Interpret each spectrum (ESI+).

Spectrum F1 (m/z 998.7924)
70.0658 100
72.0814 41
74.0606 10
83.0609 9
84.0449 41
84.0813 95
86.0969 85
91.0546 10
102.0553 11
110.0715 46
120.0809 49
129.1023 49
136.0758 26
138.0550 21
By mass alone: 136.0758 C8H10NO+, 120.0809 C8H10N+, 110.0715 C5H8N3+, 102.0553 C4H8NO2+, 91.0546 C7H7+, 86.0969 C5H12N+, 84.0813 C5H10N+, 84.0449 C4H6NO+, 83.0609 C4H7N2+, 74.0606 C3H8NO+, 72.0814 C4H10N+, 70.0658 C4H8N+. Commonly read as 136.0758 (tyrosine immonium), 120.0809 (phenylalanine immonium), 110.0715 (histidine immonium), though other structures fit. Elutes at 359 s.

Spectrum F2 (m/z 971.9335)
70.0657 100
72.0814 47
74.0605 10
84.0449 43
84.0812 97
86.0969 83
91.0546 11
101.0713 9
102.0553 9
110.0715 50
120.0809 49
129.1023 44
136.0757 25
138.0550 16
By mass alone: 120.0809 C8H10N+, 110.0715 C5H8N3+, 102.0553 C4H8NO2+, 101.0713 C4H9N2O+, 91.0546 C7H7+, 86.0969 C5H12N+, 84.0812 C5H10N+, 84.0449 C4H6NO+, 74.0605 C3H8NO+, 72.0814 C4H10N+, 70.0657 C4H8N+. Commonly read as 120.0809 (phenylalanine immonium), 110.0715 (histidine immonium), 86.0969 (leucine or isoleucine immonium), though other structures fit. Elutes at 360 s.

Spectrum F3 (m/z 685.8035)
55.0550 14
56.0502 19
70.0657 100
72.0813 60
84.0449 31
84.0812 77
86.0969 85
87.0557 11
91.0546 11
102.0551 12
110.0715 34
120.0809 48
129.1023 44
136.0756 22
By mass alone: 120.0809 C8H10N+, 110.0715 C5H8N3+, 102.0551 C4H8NO2+, 91.0546 C7H7+, 87.0557 C3H7N2O+, 86.0969 C5H12N+, 84.0812 C5H10N+, 84.0449 C4H6NO+, 72.0813 C4H10N+, 70.0657 C4H8N+, 56.0502 C3H6N+, 55.0550 C4H7+. Commonly read as 120.0809 (phenylalanine immonium), 110.0715 (histidine immonium), 86.0969 (leucine or isoleucine immonium), though other structures fit. Elutes at 360 s.

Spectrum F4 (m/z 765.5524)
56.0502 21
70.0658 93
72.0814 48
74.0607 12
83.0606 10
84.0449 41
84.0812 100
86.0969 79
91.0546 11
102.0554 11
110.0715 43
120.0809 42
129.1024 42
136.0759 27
By mass alone: 136.0759 C8H10NO+, 129.1024 C6H13N2O+, 120.0809 C8H10N+, 110.0715 C5H8N3+, 102.0554 C4H8NO2+, 91.0546 C7H7+, 86.0969 C5H12N+, 84.0812 C5H10N+, 84.0449 C4H6NO+, 83.0606 C4H7N2+, 74.0607 C3H8NO+, 72.0814 C4H10N+, 70.0658 C4H8N+, 56.0502 C3H6N+. Commonly read as 136.0759 (tyrosine immonium), 120.0809 (phenylalanine immonium), 110.0715 (histidine immonium), though other structures fit. Elutes at 366 s.

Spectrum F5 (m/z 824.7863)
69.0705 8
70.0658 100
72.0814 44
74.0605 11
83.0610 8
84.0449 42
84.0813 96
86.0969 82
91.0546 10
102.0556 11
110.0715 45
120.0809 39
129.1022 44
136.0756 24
By mass alone: 120.0809 C8H10N+, 110.0715 C5H8N3+, 102.0556 C4H8NO2+, 91.0546 C7H7+, 86.0969 C5H12N+, 84.0813 C5H10N+, 84.0449 C4H6NO+, 83.0610 C4H7N2+, 74.0605 C3H8NO+, 72.0814 C4H10N+, 70.0658 C4H8N+, 69.0705 C5H9+. Commonly read as 120.0809 (phenylalanine immonium), 110.0715 (histidine immonium), 86.0969 (leucine or isoleucine immonium), though other structures fit. Elutes at 368 s.

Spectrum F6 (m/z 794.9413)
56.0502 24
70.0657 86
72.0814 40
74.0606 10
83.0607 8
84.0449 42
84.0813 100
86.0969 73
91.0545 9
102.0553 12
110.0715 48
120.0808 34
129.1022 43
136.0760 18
By mass alone: 136.0760 C8H10NO+, 120.0808 C8H10N+, 110.0715 C5H8N3+, 102.0553 C4H8NO2+, 91.0545 C7H7+, 86.0969 C5H12N+, 84.0813 C5H10N+, 84.0449 C4H6NO+, 83.0607 C4H7N2+, 74.0606 C3H8NO+, 72.0814 C4H10N+, 70.0657 C4H8N+, 56.0502 C3H6N+. Commonly read as 136.0760 (tyrosine immonium), 120.0808 (phenylalanine immonium), 110.0715 (histidine immonium), though other structures fit. Elutes at 371 s.

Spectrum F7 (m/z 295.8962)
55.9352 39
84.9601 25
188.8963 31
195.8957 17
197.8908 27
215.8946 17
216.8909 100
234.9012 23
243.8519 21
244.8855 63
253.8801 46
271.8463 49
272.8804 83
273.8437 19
Likely inorganic or metal-containing ion. (p = 0.80). Elutes at 384 s.

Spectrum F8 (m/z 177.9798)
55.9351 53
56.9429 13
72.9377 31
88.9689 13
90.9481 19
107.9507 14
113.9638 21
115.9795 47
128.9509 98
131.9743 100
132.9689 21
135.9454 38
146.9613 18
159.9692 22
Likely inorganic or metal-containing ion. (p = 0.80). Elutes at 406 s.

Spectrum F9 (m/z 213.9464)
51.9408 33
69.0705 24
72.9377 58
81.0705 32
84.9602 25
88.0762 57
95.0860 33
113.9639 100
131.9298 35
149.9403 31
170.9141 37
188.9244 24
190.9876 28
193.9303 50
Likely inorganic or metal-containing ion. (p = 0.65). Elutes at 406 s.

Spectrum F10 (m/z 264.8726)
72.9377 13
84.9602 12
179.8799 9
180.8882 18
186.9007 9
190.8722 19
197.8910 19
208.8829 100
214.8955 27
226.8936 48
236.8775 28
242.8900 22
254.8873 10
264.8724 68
Likely inorganic or metal-containing ion. (p = 0.65). Elutes at 410 s.

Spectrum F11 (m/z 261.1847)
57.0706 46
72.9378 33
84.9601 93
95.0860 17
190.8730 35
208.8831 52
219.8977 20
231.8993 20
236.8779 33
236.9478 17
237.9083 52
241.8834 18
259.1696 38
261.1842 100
Best ion formula, uncertain: C17H25O2+. Some main peaks are unassigned, so the spectrum may be mixed. Elutes at 436 s.

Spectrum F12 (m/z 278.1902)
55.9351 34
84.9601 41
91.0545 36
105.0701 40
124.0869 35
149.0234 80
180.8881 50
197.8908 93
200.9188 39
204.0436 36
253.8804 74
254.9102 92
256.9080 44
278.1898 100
The ion is C20H24N+. Some main peaks are unassigned, so the spectrum may be mixed. Elutes at 450 s.

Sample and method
Mass spectrometer: Q Exactive
Method: C8 column, positive mode, Q Exactive
Run type: pooled QC
Title: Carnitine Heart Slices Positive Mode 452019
